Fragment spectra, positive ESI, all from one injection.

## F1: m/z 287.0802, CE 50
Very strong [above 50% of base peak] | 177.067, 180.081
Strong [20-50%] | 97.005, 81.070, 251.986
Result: Likely formula C9H20O6P2 ([M+H]+, ion C9H21O6P2+). Estimated probability 0.73. Elutes at 1.6 min.
Candidates for C9H20O6P2 [M+H]+, with the chance of each: CCC1(COP(C)(=O)OC)COP(C)(=O)OC1, p=0.40 | not listed, p=0.60
Peaks: 177.067 C7H14O3P+ | 97.005 CH6O3P+ | 81.070 C6H9+

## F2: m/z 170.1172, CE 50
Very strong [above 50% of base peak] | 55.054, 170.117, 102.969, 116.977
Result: Ion formula C9H16NO2+; adduct and structure open. Elutes at 1.6 min.

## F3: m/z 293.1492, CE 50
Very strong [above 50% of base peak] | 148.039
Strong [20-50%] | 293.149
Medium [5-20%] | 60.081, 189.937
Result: Likely formula C15H20N2O4 ([M+H]+, ion C15H21N2O4+). Estimated probability 0.77. Elutes at 1.6 min.
Peaks: 293.149 precursor | 148.039 C8H6NO2+ | 60.081 C3H10N+

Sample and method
Organism or sample type: Homo sapiens (uninfected)
Instrument: Thermo Orbitrap Exploris 240
Sample metadata: time: 12 h; health: uninfected; treatment: vehicle (DMSO); material: red blood cells; chromatography: HILIC; Atlantis Premier BEH Z-HILIC (100 x 2.1mm, 1.7um)
Dataset: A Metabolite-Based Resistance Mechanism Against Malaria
